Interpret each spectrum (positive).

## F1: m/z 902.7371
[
293.211: 19 = C18H29O3+
313.275: 2
575.501: 59 = C37H67O4+
603.456: 11
603.538: 2
605.477: 66 = C37H65O6+
629.476: 100 = C39H65O6+
631.492: 14 = C39H67O6+
740.708: 4
757.586: 3
843.621: 19
849.705: 2
867.701: 13 = C55H95O7+
885.718: 18 = C55H97O8+
]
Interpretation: Tentative composition C55H100NO8+. tR 520 s.

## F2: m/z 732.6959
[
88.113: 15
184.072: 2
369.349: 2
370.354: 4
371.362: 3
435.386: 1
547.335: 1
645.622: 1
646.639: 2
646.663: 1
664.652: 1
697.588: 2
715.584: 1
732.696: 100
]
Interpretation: Small ions: 88.113 C5H14N+. Formula candidates: C46H90N3O3+ (83% of fragment height). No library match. tR 545 s.

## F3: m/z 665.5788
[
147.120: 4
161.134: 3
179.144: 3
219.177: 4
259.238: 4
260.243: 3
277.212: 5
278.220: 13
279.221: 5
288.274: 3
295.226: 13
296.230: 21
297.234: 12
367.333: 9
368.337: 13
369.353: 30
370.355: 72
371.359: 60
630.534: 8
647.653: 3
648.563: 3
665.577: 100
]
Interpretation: Tentative composition C45H75O3+. The selected precursor is its M+2 isotope peak. tR 565 s.

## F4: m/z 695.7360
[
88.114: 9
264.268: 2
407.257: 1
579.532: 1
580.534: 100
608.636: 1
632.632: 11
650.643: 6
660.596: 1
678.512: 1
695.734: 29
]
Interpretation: Likely inorganic or metal-containing ion. (p = 0.80). tR 535 s.

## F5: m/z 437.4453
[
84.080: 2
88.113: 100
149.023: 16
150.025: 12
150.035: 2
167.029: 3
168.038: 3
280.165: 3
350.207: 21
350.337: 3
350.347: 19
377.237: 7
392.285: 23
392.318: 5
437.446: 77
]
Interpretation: Small ions: 88.113 C5H14N+. Formula candidates: C28H57N2O+ (22% of fragment height). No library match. tR 521 s.

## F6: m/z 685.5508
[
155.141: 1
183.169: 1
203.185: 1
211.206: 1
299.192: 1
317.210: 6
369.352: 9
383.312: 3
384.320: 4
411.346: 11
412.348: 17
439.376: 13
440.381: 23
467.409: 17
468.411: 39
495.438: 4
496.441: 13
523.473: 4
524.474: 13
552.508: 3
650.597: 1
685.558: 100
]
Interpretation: Composition C45H74NaO3+; not identified further. Another ion of the same compound would help confirm this. tR 545 s.

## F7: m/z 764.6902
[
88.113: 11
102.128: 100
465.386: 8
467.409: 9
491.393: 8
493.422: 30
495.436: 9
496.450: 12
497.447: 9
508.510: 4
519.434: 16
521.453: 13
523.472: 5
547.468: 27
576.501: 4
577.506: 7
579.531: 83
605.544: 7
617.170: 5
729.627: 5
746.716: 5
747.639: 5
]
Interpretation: Small ions: 102.128 C6H16N+, 88.113 C5H14N+. No formula scored well. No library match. tR 566 s.

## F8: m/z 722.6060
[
59.063: 3
88.112: 4
102.128: 18
103.131: 3
233.228: 3
243.209: 3
301.219: 3
319.222: 3
369.351: 100 = C27H45+
370.355: 5
371.365: 3
579.349: 3
581.549: 4
607.566: 11 = C39H75O4+
621.635: 6
635.541: 10 = C43H71O3+
681.346: 4
687.560: 10
687.588: 3
705.496: 66
705.609: 3
722.609: 94 = precursor
]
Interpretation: Probably CE 20:4;O2, C47H76O4, as [M+NH4]+. (p = 0.84). tR 525 s.

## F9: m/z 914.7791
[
285.222: 10 = C20H29O+
337.275: 6 = C21H37O3+
575.505: 10 = C37H67O4+
577.516: 57 = C37H69O4+
593.454: 11
593.508: 4
595.470: 47
597.486: 13 = C39H65O4+
599.500: 15 = C39H67O4+
601.517: 25 = C39H69O4+
603.530: 21
615.495: 67 = C39H67O5+
617.459: 6
617.513: 34 = C39H69O5+
619.466: 13
621.486: 24
623.503: 15
641.510: 9 = C41H69O5+
879.738: 93 = C57H99O6+
897.746: 100
]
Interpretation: Composition C57H104NO7+; not identified further. (p = 0.99). tR 564 s.

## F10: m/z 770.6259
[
161.133: 3 = C12H17+
184.075: 1
310.312: 1
311.306: 1
362.277: 1
471.344: 1
473.362: 10 = C30H49O4+
497.364: 1
499.375: 7 = C32H51O4+
501.394: 1
525.391: 11 = C34H53O4+
527.408: 1
547.471: 48 = C35H63O4+
663.365: 1
685.539: 1
705.458: 1
708.626: 1
712.377: 3
735.500: 1
753.519: 1
770.626: 100 = precursor
]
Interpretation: Tentative composition C48H84NO6+. tR 537 s.

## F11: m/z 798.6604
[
161.132: 4 = C12H17+
263.235: 1
391.284: 3
499.378: 2
501.393: 19 = C32H53O4+
525.393: 25 = C34H53O4+
527.409: 4 = C34H55O4+
575.502: 72 = C37H67O4+
798.657: 100 = precursor
]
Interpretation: Tentative composition C50H88NO6+. tR 560 s.

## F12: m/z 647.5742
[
135.115: 1
149.130: 1
161.128: 1
187.148: 1
189.163: 1
205.195: 1
215.180: 1 = C16H23+
243.209: 1 = C18H27+
245.219: 1
279.231: 7 = C18H31O2+
291.228: 1
333.277: 1 = C22H37O2+
359.289: 2
367.333: 3
369.350: 18 = C27H45+
371.298: 2
385.305: 1
387.319: 1
477.458: 1
525.464: 1
535.457: 1
647.574: 100 = precursor
]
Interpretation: A weak lead: CE 18:3, C45H74O2, [M+H]+. (p = 0.50). tR 555 s.

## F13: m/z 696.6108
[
135.116: 1
147.116: 2
149.132: 1
161.132: 2
189.166: 1
203.180: 1
243.211: 2
257.229: 1
259.241: 2
275.200: 2
287.271: 2
293.210: 11 = C18H29O3+
311.222: 13 = C18H31O4+
369.351: 100 = C27H45+
437.362: 1
440.403: 1
579.540: 2
581.539: 14
660.650: 1
661.547: 3
678.675: 6
679.561: 9
]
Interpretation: Tentative composition C42H82NO6+. tR 539 s.

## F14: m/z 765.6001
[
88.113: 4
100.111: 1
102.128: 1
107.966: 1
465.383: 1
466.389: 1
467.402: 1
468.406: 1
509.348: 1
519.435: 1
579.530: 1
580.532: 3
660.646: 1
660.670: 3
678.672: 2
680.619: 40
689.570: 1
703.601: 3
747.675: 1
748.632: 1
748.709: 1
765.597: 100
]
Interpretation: Tentative composition C47H82NaO6+. Another ion of the same compound would help confirm this. tR 556 s.

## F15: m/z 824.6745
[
102.127: 1
161.132: 2 = C12H17+
263.164: 1
263.236: 1
264.268: 1 = C18H34N+
337.273: 1
339.292: 1
501.390: 2 = C32H53O4+
520.508: 6 = C34H66NO2+
523.375: 1 = C34H51O4+
525.392: 11 = C34H53O4+
527.406: 12
529.423: 1
551.418: 1
601.517: 25 = C39H69O4+
603.529: 4
764.550: 1
789.625: 1
806.737: 1
807.644: 1
824.673: 100 = precursor
]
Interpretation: Tentative composition C52H90NO6+. (p = 0.90). tR 567 s.

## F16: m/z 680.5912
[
277.215: 11 = C18H29O2+
295.227: 29 = C18H31O3+
369.351: 100 = C27H45+
495.259: 3
551.322: 5
607.389: 6
662.675: 9
663.450: 21
663.568: 62 = C45H75O3+
]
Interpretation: Tentatively CCCc1oc(CCCCCCCCC(=O)OC2CCC3(C)C(=CCC4C3CCC3(C)C(C(C)CCCC(C)C)CCC43)C2)c(C)c1C or a related isomer (C45H74O3, [M+NH4]+). (p = 0.52). tR 565 s.

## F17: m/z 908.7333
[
88.113: 2
102.127: 1
311.259: 2 = C19H35O3+
337.273: 1
339.289: 1
431.087: 1
587.464: 3 = C37H63O5+
589.481: 1
595.477: 1
597.485: 29 = C39H65O4+
599.502: 10 = C39H67O4+
601.516: 3 = C39H69O4+
611.465: 1
613.477: 1
615.495: 1
621.486: 3 = C41H65O4+
623.499: 4
625.516: 1
649.518: 1
873.693: 2 = C57H93O6+
891.707: 12 = C57H95O7+
908.733: 100 = precursor
]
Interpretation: C57H98NO7+; most likely C57H94O7 as [M+NH4]+. No structure assigned. (p = 0.97). tR 564 s.

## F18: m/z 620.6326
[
88.113: 2 = C5H14N+
102.128: 1
133.082: 1
230.251: 1
254.288: 2
265.278: 1
266.283: 15 = C18H36N+
284.292: 3
354.376: 6
414.274: 1
525.212: 3
527.552: 1
533.328: 1
533.349: 1
561.026: 1
602.625: 22 = C41H80NO+
603.399: 3
603.547: 1
603.591: 2
620.631: 100 = precursor
]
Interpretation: Tentative composition C41H82NO2+. Likely class: Sphingolipids. A better scan would help confirm this. (p = 0.90). tR 529 s.

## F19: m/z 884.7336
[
88.112: 2
102.128: 1
313.270: 1
337.268: 1
339.289: 1
549.483: 1
563.467: 1
571.470: 1
573.484: 28 = C37H65O4+
575.500: 56 = C37H67O4+
585.444: 1
587.462: 1
589.480: 1
597.483: 2
599.498: 1
601.517: 2
611.458: 2
613.481: 1
625.516: 7 = C41H69O4+
849.688: 2
867.706: 17 = C55H95O7+
884.732: 100 = precursor
]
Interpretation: Tentative composition C55H98NO7+. tR 571 s.

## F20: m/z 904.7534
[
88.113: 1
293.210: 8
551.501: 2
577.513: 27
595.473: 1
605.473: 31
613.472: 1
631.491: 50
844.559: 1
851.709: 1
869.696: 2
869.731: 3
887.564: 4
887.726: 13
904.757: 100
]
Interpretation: Composition C55H102NO8+; not identified further. tR 536 s.

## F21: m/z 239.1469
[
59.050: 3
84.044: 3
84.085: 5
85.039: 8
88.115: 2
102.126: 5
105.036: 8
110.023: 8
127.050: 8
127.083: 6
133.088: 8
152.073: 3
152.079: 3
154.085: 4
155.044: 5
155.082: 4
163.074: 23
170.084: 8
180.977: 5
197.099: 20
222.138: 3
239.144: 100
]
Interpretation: Precursor loses C3H6 to 197.099. Small ions: 85.039 C3H5N2O+, 84.044 C4H6NO+. No formula scored well. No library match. tR 521 s.

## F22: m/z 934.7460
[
88.114: 3
337.270: 1
339.289: 2 = C21H39O3+
527.307: 1
599.497: 1
613.454: 1
613.479: 3 = C39H65O5+
615.494: 1
621.496: 1
623.502: 17 = C41H67O4+
625.516: 13 = C41H69O4+
633.514: 1
635.455: 1
649.513: 1
857.702: 1 = C57H93O5+
874.590: 1
899.726: 2
917.567: 1
917.718: 8 = C59H97O7+
934.756: 100 = precursor
]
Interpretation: C59H100NO7+; most likely C59H96O7 as [M+NH4]+. No structure assigned. Likely class: Glycerolipids. (p = 0.88). tR 572 s.

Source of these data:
Source: Homo sapiens
Study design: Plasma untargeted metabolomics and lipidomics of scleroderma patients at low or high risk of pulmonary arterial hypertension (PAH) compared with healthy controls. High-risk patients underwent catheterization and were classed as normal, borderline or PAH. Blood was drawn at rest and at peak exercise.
Sample: clinical group: scleroderma, high risk, borderline pulmonary pressures; material: plasma; treatment: rest; method: reversed-phase LC-MS, positive mode, QTOF
Data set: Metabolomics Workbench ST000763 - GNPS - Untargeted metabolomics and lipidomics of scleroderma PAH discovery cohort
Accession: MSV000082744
